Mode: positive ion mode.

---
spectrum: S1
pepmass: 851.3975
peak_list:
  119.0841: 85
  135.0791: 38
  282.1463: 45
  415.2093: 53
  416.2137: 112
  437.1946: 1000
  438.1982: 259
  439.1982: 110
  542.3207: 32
Best ion formula, uncertain: C48H60NaO12+. This scan alone may not settle the call. (p = 0.77). Retention 372 s.
Peak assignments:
- 439.1982 = C22H31O9+

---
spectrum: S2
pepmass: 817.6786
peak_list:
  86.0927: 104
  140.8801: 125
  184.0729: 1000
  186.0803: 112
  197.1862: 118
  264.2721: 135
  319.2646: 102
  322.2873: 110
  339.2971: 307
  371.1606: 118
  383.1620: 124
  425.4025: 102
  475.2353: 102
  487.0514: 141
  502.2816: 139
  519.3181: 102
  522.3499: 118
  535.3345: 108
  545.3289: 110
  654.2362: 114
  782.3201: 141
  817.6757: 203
Tentatively the lipid PC O-38:2 (C46H90NO7P, [M+NH4]+). Retention 397 s.

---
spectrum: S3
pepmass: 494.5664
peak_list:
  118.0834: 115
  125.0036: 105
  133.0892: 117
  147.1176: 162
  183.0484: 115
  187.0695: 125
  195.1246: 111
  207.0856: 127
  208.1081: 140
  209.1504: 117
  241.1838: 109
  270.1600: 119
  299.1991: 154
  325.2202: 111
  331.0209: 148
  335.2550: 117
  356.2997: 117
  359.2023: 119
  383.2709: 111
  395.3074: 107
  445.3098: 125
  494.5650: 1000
Best ion formula, uncertain: C34H72N+. Much of the strong signal is not assigned to this ion. Retention 487 s.

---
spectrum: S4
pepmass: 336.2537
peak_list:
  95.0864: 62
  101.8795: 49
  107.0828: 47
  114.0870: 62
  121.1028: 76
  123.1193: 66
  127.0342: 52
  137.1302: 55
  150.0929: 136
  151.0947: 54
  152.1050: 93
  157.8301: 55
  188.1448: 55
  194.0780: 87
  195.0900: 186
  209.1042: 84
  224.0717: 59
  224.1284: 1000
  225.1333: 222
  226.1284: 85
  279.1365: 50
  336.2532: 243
Ion C20H34NO3+, likely [M+H]+ of C20H33NO3; structure open. (p = 0.72). Retention 500 s.
Peak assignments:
- 336.2532 = C20H34NO3+ precursor
- 224.1284 = C12H18NO3+ (loss of C8H16)
- 195.0900 = C10H13NO3+•
- 95.0864 = C7H11+

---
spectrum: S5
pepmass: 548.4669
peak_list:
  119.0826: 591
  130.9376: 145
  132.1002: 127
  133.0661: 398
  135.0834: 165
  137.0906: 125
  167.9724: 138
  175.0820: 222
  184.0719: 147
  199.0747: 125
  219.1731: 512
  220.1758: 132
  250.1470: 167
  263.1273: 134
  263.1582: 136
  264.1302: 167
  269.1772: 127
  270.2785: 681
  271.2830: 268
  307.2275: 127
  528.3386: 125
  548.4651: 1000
Best ion formula, uncertain: C34H62NO4+. Much of the strong signal is not assigned to this ion. Retention 501 s.

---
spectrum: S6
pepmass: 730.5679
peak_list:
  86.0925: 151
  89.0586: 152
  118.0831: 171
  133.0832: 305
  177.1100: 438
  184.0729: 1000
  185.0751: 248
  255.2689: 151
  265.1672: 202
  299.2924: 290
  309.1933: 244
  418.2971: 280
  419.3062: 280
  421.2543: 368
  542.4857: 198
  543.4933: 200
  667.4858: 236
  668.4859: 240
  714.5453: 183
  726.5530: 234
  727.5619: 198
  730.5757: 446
Low-mass fragments fit 89.0586 C4H9O2+. Retention 528 s.

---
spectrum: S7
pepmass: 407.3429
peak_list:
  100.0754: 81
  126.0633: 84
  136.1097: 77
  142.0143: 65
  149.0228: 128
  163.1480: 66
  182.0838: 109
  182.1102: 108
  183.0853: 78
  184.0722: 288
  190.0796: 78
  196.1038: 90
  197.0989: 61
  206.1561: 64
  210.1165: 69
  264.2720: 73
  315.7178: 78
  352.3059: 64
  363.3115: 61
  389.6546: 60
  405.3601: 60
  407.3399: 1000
Low-mass fragments fit 163.1480 C12H19+, 142.0143 C5H4NO4+. Retention 530 s.

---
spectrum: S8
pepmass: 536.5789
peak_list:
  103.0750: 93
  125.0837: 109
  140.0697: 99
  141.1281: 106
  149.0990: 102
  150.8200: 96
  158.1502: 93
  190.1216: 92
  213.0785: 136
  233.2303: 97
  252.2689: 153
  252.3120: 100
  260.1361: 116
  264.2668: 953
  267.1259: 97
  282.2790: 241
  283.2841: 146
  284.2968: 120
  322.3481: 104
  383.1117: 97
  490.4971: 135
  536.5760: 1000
Best ion formula, uncertain: C36H74NO+. This scan alone may not settle the call. (p = 0.71). Retention 555 s.
Peak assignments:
- 536.5760 = C36H74NO+ precursor
- 322.3481 = C22H44N+
- 282.2790 = C18H36NO+
- 264.2668 = C18H34N+
- 252.2689 = C17H34N+
- 141.1281 = C9H17O+

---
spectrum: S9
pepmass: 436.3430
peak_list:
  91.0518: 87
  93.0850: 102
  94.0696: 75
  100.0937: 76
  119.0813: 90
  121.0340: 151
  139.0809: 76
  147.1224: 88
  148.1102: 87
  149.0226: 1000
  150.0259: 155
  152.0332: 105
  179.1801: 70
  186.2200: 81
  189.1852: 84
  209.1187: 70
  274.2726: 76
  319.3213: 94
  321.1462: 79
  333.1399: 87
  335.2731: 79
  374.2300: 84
Best ion formula, uncertain: C26H46NO4+. Likely class: Benzene and substituted derivatives. (p = 0.88). Retention 597 s.
Peak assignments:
- 335.2731 = C25H35+ (loss of CH11NO4)
- 274.2726 = C16H36NO2+ (loss of C10H10O2)
- 189.1852 = C11H25O2+
- 179.1801 = C13H23+
- 152.0332 = C7H6NO3+
- 149.0226 = C8H5O3+

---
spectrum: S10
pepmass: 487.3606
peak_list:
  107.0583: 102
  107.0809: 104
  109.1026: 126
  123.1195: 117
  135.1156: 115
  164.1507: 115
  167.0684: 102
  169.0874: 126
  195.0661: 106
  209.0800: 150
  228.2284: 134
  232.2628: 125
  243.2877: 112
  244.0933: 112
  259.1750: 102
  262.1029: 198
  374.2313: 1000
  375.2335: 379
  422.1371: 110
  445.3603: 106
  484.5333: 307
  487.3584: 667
Low-mass fragments fit 107.0809 C3H11N2O2+. Retention 603 s.

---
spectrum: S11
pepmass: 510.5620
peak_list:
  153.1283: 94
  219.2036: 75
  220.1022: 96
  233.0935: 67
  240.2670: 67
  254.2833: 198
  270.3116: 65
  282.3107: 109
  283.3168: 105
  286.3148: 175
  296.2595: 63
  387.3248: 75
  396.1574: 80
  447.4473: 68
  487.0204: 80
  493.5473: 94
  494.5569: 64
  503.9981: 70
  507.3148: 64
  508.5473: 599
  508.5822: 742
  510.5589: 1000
Best ion formula, uncertain: C34H72NO+. This scan alone may not settle the call. Retention 728 s.

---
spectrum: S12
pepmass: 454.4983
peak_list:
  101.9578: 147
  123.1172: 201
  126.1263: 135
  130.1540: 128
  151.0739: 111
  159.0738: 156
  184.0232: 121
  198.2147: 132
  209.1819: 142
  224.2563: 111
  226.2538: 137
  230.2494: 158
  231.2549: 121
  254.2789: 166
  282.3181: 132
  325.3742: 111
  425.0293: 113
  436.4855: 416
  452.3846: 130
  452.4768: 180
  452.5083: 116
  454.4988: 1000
Best ion formula, uncertain: C30H64NO+. Retention 728 s.

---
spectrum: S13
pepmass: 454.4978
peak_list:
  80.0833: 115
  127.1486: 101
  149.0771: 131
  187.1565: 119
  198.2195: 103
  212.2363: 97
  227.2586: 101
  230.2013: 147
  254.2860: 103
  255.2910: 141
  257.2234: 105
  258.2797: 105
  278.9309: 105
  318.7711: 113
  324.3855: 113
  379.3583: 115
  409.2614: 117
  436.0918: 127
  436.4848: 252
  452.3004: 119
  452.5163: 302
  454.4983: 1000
Best ion formula, uncertain: C30H64NO+. Retention 729 s.

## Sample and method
Study organism: Pseudomonas aeruginosa group
Mass spectrometer: maXis
Study design: Sputum samples from people with cystic fibrosis, healthy controls and a control group were grown in artificial media mimicking the CF lung at different pH values. The design tests how medium pH affects the metabolome of the resulting cultures. Raw sputum samples are also included.
This injection: material: sputum culture in artificial CF medium; setting: pH 7
Data set: WinCF pH Experiments
